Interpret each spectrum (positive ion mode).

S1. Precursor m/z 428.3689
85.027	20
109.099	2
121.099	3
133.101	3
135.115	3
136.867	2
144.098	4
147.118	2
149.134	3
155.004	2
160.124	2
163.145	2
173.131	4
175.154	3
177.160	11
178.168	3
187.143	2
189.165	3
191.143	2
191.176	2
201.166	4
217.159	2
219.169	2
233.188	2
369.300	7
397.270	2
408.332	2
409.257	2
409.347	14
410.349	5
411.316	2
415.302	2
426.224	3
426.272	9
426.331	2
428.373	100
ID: Low-mass fragments fit 173.131 C13H17+, 133.101 C10H13+. Observed at 8.6 min.

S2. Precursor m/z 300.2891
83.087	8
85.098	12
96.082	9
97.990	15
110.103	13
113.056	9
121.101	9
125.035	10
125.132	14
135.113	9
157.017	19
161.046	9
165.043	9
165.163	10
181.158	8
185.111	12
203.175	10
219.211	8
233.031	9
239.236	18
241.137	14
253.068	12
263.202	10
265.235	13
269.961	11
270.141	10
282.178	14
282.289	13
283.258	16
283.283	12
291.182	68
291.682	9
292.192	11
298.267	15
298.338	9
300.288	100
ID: The ion is C18H38NO2+. Much of the strong signal is not assigned to this ion. Observed at 8.7 min.

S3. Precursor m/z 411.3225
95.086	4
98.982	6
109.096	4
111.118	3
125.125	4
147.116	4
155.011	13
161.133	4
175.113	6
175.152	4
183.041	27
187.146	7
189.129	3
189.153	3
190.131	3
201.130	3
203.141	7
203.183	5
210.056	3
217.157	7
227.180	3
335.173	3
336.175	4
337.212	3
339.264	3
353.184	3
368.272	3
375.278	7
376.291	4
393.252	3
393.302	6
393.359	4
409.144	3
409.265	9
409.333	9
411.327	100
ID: Low-mass fragments fit 147.116 C11H15+, 95.086 C7H11+. Observed at 8.7 min.

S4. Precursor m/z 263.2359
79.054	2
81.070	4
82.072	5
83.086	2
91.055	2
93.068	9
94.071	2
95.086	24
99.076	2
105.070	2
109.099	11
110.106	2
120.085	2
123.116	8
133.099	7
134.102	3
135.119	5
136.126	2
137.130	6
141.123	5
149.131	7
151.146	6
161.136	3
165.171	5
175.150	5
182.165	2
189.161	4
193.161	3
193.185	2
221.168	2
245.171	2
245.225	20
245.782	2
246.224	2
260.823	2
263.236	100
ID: The ion is C18H31O+. A better scan would help confirm this. Observed at 8.7 min.

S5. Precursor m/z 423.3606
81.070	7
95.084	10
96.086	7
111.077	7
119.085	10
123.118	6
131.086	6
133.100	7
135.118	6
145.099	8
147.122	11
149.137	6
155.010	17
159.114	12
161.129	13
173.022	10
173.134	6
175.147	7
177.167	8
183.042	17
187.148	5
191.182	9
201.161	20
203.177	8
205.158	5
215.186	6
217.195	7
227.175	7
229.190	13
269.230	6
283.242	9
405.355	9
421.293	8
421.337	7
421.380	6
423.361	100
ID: Low-mass fragments fit 133.100 C10H13+, 131.086 C10H11+, 119.085 C9H11+, 81.070 C6H9+. Observed at 8.8 min.

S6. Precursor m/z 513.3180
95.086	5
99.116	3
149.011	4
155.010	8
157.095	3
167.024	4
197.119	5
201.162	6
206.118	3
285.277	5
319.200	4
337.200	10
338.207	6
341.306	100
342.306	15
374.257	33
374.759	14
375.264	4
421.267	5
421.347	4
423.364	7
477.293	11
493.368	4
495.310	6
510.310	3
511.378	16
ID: The ion is C24H50O9P+. A better scan would help confirm this. Observed at 8.8 min.

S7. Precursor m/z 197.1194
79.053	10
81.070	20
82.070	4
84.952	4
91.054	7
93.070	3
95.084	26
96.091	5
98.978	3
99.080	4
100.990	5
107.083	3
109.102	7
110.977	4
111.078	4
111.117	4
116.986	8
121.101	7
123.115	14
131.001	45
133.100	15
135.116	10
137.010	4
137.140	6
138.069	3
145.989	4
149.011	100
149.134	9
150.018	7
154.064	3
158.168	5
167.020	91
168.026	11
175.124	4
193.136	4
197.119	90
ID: Low-mass fragments fit 109.102 C8H13+, 81.070 C6H9+. Observed at 8.8 min.

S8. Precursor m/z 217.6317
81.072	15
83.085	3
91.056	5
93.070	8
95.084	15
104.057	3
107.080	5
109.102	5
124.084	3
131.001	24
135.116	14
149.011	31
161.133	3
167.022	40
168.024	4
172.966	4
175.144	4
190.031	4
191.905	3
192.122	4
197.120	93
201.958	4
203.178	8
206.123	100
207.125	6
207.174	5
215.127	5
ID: Not annotated. Observed at 8.8 min.

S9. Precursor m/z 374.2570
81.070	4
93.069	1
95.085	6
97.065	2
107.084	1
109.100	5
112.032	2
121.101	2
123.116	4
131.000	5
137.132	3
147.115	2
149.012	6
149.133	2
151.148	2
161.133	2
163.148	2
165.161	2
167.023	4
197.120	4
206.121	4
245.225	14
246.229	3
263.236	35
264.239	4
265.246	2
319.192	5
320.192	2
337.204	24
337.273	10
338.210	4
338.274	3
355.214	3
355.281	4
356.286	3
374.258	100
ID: Low-mass fragments fit 151.148 C11H19+, 137.132 C10H17+, 123.116 C9H15+, 121.101 C9H13+, 109.100 C8H13+, 97.065 C6H9O+, 95.085 C7H11+, 81.070 C6H9+. Observed at 8.9 min.

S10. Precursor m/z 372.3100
81.070	17	C6H9+
83.085	11	C6H11+
93.070	10	C7H9+
95.084	17
97.100	9	C7H13+
109.101	19	C8H13+
121.100	13	C9H13+
123.042	7
123.117	11	C9H15+
131.001	18
133.103	7
135.115	20	C10H15+
137.132	8	C10H17+
147.116	9	C11H15+
149.013	26
149.132	5	C11H17+
151.149	6
161.133	11
163.148	9	C12H19+
165.164	7	C12H21+
167.022	13
175.145	7
206.125	5
245.226	39	C18H29+
263.237	100	C18H31O+
264.240	25
277.185	6
278.183	8
281.245	7
319.192	19
337.204	94
337.272	36	C21H37O3+ loss of H2O + NH3
338.210	15
338.277	9
355.215	10
355.283	20	C21H39O4+ loss of NH3
ID: Ion formula probably C21H42NO4+. This ion alone may not settle the call. Confidence 0.87. Observed at 8.9 min.

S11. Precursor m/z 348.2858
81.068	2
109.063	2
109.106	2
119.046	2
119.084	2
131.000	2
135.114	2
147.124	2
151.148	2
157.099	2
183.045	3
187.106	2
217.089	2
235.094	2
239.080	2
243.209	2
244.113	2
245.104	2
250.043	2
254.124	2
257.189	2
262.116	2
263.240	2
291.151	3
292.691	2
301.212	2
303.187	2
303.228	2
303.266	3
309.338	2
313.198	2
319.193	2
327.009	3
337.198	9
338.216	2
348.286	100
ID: Ion formula probably C20H39NNaO2+. This ion alone may not settle the call. Observed at 8.9 min.

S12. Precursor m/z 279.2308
81.069	26	C6H9+
83.085	4	C6H11+
95.085	17	C7H11+
97.100	2	C7H13+
107.087	2
109.100	22	C8H13+
119.088	2
121.101	3	C9H13+
123.116	23	C9H15+
125.094	2
126.132	2
129.091	2	C7H13O2+
131.086	3	C10H11+
135.118	2
137.132	12	C10H17+
145.098	3
147.116	2	C11H15+
151.112	2	C10H15O+
151.145	3
169.121	2
173.131	3
175.148	3	C13H19+
177.126	3	C12H17O+
179.138	2
181.126	2
191.144	3
195.138	4	C12H19O2+ loss of C6H12
197.149	3
205.161	2
209.153	5	C13H21O2+ loss of C5H10
223.169	4	C14H23O2+ loss of C4H8
237.186	4
243.212	3
244.210	2
261.218	9
279.231	100	C18H31O2+ precursor
ID: Likely the lipid FA 18:3 (C18H30O2, [M+H]+). Confidence 0.80. Observed at 8.9 min.

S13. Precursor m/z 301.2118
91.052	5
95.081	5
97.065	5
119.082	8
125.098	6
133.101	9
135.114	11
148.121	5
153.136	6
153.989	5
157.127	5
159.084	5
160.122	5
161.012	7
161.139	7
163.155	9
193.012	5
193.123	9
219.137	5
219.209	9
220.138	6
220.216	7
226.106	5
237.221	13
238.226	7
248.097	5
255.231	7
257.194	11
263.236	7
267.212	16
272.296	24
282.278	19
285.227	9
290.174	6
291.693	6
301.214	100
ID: Ion formula probably C18H30NaO2+. This ion alone may not settle the call. Observed at 9.0 min.

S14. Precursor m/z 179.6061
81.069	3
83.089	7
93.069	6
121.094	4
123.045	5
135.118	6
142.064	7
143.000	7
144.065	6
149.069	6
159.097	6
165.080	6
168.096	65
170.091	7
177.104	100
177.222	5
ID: No confident match or formula. Observed at 9.0 min.

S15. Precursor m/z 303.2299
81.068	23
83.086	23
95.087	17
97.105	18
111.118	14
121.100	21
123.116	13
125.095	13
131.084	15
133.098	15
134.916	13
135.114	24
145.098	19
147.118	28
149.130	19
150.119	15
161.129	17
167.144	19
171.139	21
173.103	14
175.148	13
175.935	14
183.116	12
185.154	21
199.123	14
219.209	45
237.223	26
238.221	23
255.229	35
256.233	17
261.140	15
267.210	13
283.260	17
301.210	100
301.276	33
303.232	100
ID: The ion is C20H31O2+. A better scan would help confirm this. Much of the strong signal is not assigned to this ion. Observed at 9.0 min.

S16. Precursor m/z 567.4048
145.049	18	C6H9O4+
161.132	3
177.163	4
189.164	4	C14H21+
201.164	8
203.180	5
423.362	100	C30H47O+
424.363	27
425.369	5
ID: Ion formula probably C36H55O5+. Likely class: Prenol lipids. Confidence 0.88. Observed at 9.0 min.
Ranked candidates for C36H56O6 [M+H-H2O]+: 0.14 CC1=C(O)C(=O)CC(OC2CC(C)(C)CC3C4=CCC5C6(C)CCC(O)C(C)(CO)C6CCC5(C)C4(C)CCC23C)O1; 0.86 none of these

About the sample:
Organism: Mus musculus
Instrument: Bruker impact HD (Q-TOF)
Preparation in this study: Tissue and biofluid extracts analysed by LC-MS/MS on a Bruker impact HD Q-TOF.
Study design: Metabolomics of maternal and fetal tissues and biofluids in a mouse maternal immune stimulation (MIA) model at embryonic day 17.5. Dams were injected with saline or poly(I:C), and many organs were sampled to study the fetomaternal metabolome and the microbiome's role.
Time: embryonic day 17.5
Material: feces
Treatment: saline (vehicle control)
Dataset: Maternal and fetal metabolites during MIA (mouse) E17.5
